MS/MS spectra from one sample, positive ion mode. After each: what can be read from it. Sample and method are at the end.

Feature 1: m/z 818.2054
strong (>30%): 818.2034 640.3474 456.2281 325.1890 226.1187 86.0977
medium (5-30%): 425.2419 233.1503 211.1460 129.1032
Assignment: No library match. No confident formula. Low-mass fragments fit 129.1032 C6H13N2O+, 86.0977 C5H12N+. Possible markers: 86.0977 (leucine or isoleucine immonium). It comes off at 338 s.

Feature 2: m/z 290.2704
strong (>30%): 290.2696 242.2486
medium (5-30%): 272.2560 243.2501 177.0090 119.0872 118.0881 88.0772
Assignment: Ion formula probably C16H36NO3+. This scan alone may not settle the call. It comes off at 349 s.

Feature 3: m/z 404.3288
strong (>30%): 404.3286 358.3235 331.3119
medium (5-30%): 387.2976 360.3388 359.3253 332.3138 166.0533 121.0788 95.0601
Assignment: Ion C24H42N3O2+, likely [M+H]+ of C24H41N3O2; structure open. It comes off at 377 s.

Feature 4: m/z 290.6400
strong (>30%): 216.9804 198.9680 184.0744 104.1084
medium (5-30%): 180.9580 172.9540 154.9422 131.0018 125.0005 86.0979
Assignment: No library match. No confident formula. It comes off at 391 s.

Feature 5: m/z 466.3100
strong (>30%): 156.0777 [C6H10N3O2+] 110.0722 [C5H8N3+]
medium (5-30%): 466.3076 [C28H40N3O3+ (precursor)] 420.3029 [C27H38N3O+] 294.2791 184.0726 [C7H10N3O3+] 111.0753 104.1092
weak (<5%): 421.3091 157.0826
Assignment: Likely His-C22:6, CCC=CCC=CCC=CCC=CCC=CCC=CCCC(=O)NC(Cc1ncc[nH]1)C(=O)O or a close isomer (C28H39N3O3, [M+H]+). Likely class: Carboxylic acids and derivatives. It comes off at 397 s.
Ranked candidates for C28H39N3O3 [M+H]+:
  His-C22:6, CCC=CCC=CCC=CCC=CCC=CCC=CCCC(=O)NC(Cc1ncc[nH]1)C(=O)O (12%)
  none of these (88%)

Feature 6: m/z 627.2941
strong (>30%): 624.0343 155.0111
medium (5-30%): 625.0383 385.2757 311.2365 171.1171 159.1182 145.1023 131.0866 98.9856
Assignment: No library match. No confident formula. Low-mass fragments fit 159.1182 C12H15+, 145.1023 C11H13+, 131.0866 C10H11+. It comes off at 398 s.

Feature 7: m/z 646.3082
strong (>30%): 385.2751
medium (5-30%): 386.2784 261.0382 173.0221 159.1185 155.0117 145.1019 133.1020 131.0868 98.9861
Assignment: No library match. No confident formula. Low-mass fragments fit 159.1185 C12H15+, 145.1019 C11H13+, 133.1020 C10H13+, 131.0868 C10H11+. It comes off at 398 s.

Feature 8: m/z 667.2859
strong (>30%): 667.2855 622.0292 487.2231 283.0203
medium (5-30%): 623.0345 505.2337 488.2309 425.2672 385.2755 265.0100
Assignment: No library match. No confident formula. Neutral losses: C6H10O5 to 505.2337, C6H12O6 to 487.2231. It comes off at 398 s.

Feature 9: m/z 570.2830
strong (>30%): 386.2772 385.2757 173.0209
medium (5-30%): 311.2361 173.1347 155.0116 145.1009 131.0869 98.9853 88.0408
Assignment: Probably LPS 22:6, C28H44NO9P, as [M+H]+. It comes off at 401 s.

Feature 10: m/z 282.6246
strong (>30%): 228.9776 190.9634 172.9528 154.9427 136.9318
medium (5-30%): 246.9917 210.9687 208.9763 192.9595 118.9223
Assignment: Likely inorganic or metal-containing ion. It comes off at 407 s.

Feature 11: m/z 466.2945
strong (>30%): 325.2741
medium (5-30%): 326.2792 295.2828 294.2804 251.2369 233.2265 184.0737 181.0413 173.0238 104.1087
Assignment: Ion formula C22H45NO7P+; adduct and structure open. This scan alone may not settle the call. It comes off at 412 s.

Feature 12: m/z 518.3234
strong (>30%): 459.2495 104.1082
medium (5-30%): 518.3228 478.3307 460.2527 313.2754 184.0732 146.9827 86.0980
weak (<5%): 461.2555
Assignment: Ion formula C24H50NNaO7P+; adduct and structure open. This scan alone may not settle the call. It comes off at 421 s.

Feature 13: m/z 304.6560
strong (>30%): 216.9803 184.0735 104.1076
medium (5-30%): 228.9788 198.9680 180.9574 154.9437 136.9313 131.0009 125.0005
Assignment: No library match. No confident formula. Low-mass fragments fit 104.1076 C5H14NO+. Possible markers: 104.1076 (choline). It comes off at 427 s.

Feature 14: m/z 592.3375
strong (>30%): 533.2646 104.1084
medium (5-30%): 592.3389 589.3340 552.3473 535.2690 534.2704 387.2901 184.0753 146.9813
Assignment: Ion formula C30H52NNaO7P+; adduct and structure open. This ion alone may not settle the call. It comes off at 428 s.

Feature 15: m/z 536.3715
strong (>30%): 184.0744 [C5H15NO4P+]
medium (5-30%): 536.3729 [C27H55NO7P+ (precursor)] 518.3609 185.0764 104.1081 [C5H14NO+]
Assignment: A weak lead: LPC 19:1, C27H54NO7P, [M+H]+. It comes off at 449 s.

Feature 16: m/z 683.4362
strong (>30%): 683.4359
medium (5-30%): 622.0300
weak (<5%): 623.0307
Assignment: Ion formula probably C35H64NaO11+. This ion alone may not settle the call. It comes off at 457 s.

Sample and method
Source given for the study: food metagenome
Mass spectrometer: maXis
This injection: material: Tuna_canned_water_pack; method: C18 reverse phase UHPLC, ESI positive, Bruker maXis impact HD; setting: solid material, frozen; extract: ethanol-water (19:1)
Title: GFOP - Food - Beverage - Data set 1
